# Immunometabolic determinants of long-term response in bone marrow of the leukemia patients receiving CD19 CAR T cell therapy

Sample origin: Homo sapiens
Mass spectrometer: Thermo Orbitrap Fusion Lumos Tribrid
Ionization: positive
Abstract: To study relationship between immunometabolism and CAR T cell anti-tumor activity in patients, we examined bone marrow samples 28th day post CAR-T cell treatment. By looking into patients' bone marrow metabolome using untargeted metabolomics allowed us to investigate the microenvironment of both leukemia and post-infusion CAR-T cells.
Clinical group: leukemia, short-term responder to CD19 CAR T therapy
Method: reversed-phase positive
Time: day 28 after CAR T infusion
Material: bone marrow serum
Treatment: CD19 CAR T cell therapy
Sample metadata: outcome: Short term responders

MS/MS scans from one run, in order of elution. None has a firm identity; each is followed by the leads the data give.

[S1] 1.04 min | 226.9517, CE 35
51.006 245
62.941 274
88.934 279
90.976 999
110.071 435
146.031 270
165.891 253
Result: Likely inorganic or metal-containing ion.

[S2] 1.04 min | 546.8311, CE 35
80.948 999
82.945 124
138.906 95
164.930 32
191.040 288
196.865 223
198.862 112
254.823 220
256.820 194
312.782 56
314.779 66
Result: Likely inorganic or metal-containing ion.

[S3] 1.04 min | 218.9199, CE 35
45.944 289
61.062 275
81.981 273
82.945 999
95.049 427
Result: Likely inorganic or metal-containing ion. The spectrum may be mixed.

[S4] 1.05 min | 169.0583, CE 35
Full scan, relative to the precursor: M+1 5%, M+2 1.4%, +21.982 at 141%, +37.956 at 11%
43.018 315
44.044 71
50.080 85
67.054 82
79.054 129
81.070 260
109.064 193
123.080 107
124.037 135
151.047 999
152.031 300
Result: Likely Glutamine, NC(=O)CCC(N)C(=O)O (C5H10N2O3, [M+Na]+). Likely class: Carboxylic acids and derivatives.
Ranked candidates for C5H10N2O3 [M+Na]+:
0.87 Glutamine, NC(=O)CCC(N)C(=O)O
0.13 not listed
Peaks:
43.018 = C2H3O+
67.054 = C5H7+
124.037 = C4H7NNaO2+ loss of CH3NO
151.047 = C5H8N2NaO2+ loss of H2O
152.031 = C5H7NNaO3+ loss of NH3

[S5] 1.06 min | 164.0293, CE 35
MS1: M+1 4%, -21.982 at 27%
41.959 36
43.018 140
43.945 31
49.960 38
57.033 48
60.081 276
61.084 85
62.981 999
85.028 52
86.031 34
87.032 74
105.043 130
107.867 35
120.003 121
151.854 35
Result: Small ions: 85.028 C4H5O2+. No formula scored well. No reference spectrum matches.

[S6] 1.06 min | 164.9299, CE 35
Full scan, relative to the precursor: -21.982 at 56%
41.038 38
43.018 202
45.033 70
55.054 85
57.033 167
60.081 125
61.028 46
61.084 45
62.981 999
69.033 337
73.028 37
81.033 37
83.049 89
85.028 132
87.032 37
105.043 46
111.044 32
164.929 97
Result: No formula scored well. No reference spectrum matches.

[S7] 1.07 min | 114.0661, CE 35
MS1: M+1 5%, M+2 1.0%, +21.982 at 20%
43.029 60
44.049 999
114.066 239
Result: Likely Creatinine, CN1CC(=O)NC1=N or a close isomer (C4H7N3O, [M+H]+).
Ranked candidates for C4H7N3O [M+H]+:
0.35 Creatinine, CN1CC(=O)NC1=N
0.65 not listed
Peaks:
44.049 = C2H6N+ loss of C2H2N2O
114.066 = precursor

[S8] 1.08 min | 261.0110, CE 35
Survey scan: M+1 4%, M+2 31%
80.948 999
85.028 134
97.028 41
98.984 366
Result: Likely inorganic or metal-containing ion. This scan alone may not settle the call.

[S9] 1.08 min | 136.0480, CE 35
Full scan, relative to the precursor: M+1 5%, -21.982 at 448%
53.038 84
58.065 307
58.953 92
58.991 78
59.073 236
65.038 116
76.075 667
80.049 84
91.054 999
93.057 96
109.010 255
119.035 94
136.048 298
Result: Ion formula C4H7N3NaO+; adduct and structure open. Another ion of the same compound would help confirm this. Some main peaks are unassigned, so the spectrum may be mixed.

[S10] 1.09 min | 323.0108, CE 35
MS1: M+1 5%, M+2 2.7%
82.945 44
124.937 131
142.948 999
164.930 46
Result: Likely inorganic or metal-containing ion.

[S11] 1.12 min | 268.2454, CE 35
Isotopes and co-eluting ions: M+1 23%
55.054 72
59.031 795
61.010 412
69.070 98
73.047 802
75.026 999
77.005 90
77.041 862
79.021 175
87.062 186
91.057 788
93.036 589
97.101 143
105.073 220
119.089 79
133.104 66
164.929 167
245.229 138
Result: Small ions: 55.054 C4H7+. No formula scored well. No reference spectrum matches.

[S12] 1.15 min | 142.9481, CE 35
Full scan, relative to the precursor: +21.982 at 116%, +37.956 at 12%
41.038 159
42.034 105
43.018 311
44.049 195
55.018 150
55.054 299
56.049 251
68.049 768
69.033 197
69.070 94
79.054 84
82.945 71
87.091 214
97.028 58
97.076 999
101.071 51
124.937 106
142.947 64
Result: Neutral losses: H2O to 124.937. No formula scored well. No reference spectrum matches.

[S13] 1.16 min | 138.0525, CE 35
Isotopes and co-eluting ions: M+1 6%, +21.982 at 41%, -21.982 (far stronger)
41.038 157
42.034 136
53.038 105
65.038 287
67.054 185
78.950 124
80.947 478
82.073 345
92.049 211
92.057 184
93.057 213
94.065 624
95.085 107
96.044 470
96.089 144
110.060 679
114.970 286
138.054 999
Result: Small ions: 96.044 C5H6NO+, 67.054 C5H7+, 53.038 C4H5+, 42.034 C2H4N+, 41.038 C3H5+. No formula scored well. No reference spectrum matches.

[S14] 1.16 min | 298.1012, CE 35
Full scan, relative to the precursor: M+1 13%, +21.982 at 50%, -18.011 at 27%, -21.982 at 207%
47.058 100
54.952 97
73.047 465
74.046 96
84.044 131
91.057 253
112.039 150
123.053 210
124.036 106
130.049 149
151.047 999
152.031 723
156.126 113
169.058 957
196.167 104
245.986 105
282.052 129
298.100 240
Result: [M+Na]+ of C10H17N3O6; a weak lead is gamma-Glutamylglutamine, NC(=O)CCC(NC(=O)CCC(N)C(=O)O)C(=O)O or something close to it. Likely class: Carboxylic acids and derivatives.
Ranked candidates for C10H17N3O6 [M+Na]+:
0.39 gamma-Glutamylglutamine, NC(=O)CCC(NC(=O)CCC(N)C(=O)O)C(=O)O
0.61 not listed
Peaks:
84.044 = C4H6NO+
112.039 = C5H6NO2+
123.053 = C4H8N2NaO+
124.036 = C4H7NNaO2+
130.049 = C5H8NO3+
151.047 = C5H8N2NaO2+
152.031 = C5H7NNaO3+
169.058 = C5H10N2NaO3+
298.100 = precursor

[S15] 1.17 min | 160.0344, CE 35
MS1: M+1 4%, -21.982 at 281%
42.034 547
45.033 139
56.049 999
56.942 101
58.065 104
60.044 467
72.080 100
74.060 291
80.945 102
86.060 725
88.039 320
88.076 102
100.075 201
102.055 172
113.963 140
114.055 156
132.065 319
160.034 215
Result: Likely inorganic or metal-containing ion. This scan alone may not settle the call.

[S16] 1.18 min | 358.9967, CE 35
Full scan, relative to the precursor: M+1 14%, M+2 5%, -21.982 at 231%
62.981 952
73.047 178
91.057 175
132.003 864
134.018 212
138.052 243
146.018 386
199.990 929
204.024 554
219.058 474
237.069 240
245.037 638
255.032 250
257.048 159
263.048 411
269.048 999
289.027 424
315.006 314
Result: Neutral losses: CO2 to 315.006. No formula scored well. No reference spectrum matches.

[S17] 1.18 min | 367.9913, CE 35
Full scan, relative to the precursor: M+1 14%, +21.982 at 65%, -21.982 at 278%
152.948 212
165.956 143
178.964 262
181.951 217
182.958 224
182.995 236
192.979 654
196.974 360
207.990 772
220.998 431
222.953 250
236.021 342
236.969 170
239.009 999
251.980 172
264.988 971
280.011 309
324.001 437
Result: Likely iron adduct ion: FeC9H14NO11+.

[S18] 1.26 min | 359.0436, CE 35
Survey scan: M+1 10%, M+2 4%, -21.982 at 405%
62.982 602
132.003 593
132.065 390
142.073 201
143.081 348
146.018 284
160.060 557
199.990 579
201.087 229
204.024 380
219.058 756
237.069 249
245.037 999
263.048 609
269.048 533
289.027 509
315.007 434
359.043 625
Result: Formula candidates: C9H12N4NaO10+ (80% of fragment height). The first would be C9H12N4O10 as [M+Na]+. Assuming C9H12N4NaO10+: peaks explained: 315.007 C8H8N2NaO10+, 289.027 C7H10N2NaO9+, 269.048 C7H10N4NaO6+, 263.048 C6H12N2NaO8+, 245.037 C6H10N2NaO7+, 204.024 C5H6N3O6+, 199.990 C3H3N3NaO6+, 160.060 C6H10NO4+, 146.018 C3H4N3O4+, 143.081 C6H11N2O2+, 132.065 C5H10NO3+. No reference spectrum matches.

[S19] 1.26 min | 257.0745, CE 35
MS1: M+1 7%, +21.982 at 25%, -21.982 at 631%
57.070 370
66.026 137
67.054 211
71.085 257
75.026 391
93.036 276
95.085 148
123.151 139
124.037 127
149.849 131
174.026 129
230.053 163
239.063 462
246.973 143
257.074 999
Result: [M+Na]+ of C8H14N2O6; best candidate, uncertain: Ethylenediaminetriacetic acid, O=C(O)CNCCN(CC(=O)O)CC(=O)O. Likely class: Carboxylic acids and derivatives. Another ion of the same compound would help confirm this.
Peaks:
57.070 = C4H9+
67.054 = C5H7+
71.085 = C5H11+
95.085 = C7H11+
124.037 = C4H7NNaO2+
174.026 = C5H6N2O5+•
239.063 = C8H12N2NaO5+ loss of H2O
257.074 = precursor

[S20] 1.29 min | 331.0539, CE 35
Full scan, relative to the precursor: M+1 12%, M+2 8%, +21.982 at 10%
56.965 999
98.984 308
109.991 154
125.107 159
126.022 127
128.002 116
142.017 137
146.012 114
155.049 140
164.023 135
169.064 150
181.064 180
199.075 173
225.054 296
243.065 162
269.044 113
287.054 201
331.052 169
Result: Ion formula C10H16KN2O8+; adduct and structure open. Another ion of the same compound would help confirm this.

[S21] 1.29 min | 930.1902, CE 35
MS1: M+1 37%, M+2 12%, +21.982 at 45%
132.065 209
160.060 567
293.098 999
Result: Small ions: 160.060 C6H10NO4+, 132.065 C5H10NO3+. No formula scored well. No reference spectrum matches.

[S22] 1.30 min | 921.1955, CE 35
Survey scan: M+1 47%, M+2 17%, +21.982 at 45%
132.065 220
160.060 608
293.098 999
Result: Small ions: 160.060 C6H10NO4+, 132.065 C5H10NO3+. No formula scored well. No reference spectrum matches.

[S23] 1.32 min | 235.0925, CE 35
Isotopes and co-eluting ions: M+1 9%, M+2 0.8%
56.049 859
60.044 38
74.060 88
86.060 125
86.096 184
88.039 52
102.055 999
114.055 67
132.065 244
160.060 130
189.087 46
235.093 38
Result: [M+H]+ of C8H14N2O6; best candidate, uncertain: Ethylenediaminetriacetic acid, O=C(O)CNCCN(CC(=O)O)CC(=O)O. Likely class: Carboxylic acids and derivatives.
Ranked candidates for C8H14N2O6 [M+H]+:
0.68 Ethylenediaminetriacetic acid, O=C(O)CNCCN(CC(=O)O)CC(=O)O
0.32 not listed
Peaks:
56.049 = C3H6N+
74.060 = C3H8NO+
86.060 = C4H8NO+
86.096 = C5H12N+
88.039 = C3H6NO2+
102.055 = C4H8NO2+
114.055 = C5H8NO2+
132.065 = C5H10NO3+
160.060 = C6H10NO4+ loss of C2H5NO2
189.087 = C7H13N2O4+ loss of CH2O2
235.093 = precursor

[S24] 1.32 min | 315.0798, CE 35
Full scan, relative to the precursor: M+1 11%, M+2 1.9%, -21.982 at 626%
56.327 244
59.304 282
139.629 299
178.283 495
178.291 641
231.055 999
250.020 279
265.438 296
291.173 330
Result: Ion formula C10H16N2NaO8+; adduct and structure open. Another ion of the same compound would help confirm this. Some main peaks are unassigned, so the spectrum may be mixed.

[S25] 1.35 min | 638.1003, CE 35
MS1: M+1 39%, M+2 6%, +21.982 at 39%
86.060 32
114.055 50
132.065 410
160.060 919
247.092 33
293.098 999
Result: Small ions: 160.060 C6H10NO4+, 132.065 C5H10NO3+, 114.055 C5H8NO2+. No formula scored well. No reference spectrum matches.
